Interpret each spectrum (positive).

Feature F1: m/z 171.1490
strong (>30%): 72.045 [C3H6NO+ (C6H13N lost)] 89.071 [C3H9N2O+ (C6H10 lost)] 130.966 148.977 171.149 [precursor]
medium (5-30%): 55.055 [C4H7+] 61.957 72.937 83.086 [C6H11+ (C3H8N2O lost)] 88.952 89.940 90.948 106.963 107.951 116.972 125.961 128.950 147.969 156.094
-> Tentatively 3-Cyclohexyl-1,1-dimethylurea, CN(C)C(=O)NC1CCCCC1 (C9H18N2O, [M+H]+). tR 5.7 min.
Structure candidates for C9H18N2O [M+H]+, most likely first: 3-Cyclohexyl-1,1-dimethylurea, CN(C)C(=O)NC1CCCCC1 (0.59); something else (0.41)

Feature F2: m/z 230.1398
strong (>30%): 230.140 [precursor]
medium (5-30%): 148.087 [C8H10N3+ (C4H6N2 lost)]
weak (<5%): 84.960 124.086 [C6H10N3+] 149.081 178.027 189.113 [C10H13N4+ (C2H3N lost)] 210.921
-> Ion formula probably C12H16N5+. tR 5.7 min.
Structure candidates for C12H15N5 [M+H]+, most likely first: Cc1cc(Nc2cc(C)nc(C)n2)nc(C)n1 (0.23); Cc1cc(C)nc(Nc2nc(C)cc(C)n2)n1 (0.13); Cc1cc(Nc2nc(C)cc(C)n2)nc(C)n1 (in silico) (0.04); something else (0.60)

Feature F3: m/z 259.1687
strong (>30%): 259.169 [precursor]
medium (5-30%): 62.060 71.086 [C5H11+] 81.034 [C5H5O+] 91.054 [C7H7+] 105.070 [C8H9+] 123.044 [C7H7O2+] 158.996 200.191 248.147
-> Likely formula C17H22O2 ([M+H]+, ion C17H23O2+). tR 5.7 min.
Structure candidates for C17H22O2 [M+H]+, most likely first: geranyl benzoate, CC(C)=CCCC(C)=CCOC(=O)c1ccccc1 (0.31); 4-[(2E)-3,7-dimethylocta-2,6-dienoxy]benzaldehyde, CC(C)=CCCC(C)=CCOc1ccc(C=O)cc1 (0.04); 2-[(2E)-3,7-dimethylocta-2,6-dienoxy]benzaldehyde, CC(C)=CCCC(C)=CCOc1ccccc1C=O (0.03); something else (0.62)

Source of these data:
Organism: Homo sapiens
Acquired on: Q Exactive
Preparation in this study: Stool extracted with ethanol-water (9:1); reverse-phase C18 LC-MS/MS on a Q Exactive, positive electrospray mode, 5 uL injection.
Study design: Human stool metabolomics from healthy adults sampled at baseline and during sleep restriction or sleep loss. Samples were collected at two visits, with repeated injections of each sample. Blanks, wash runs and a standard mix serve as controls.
Time: visit 1
Material: stool
Extract: ethanol-water (9:1)
Method: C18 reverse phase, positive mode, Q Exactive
Treatment: sleep restriction/sleep loss
Project: ONR Primary - Stool
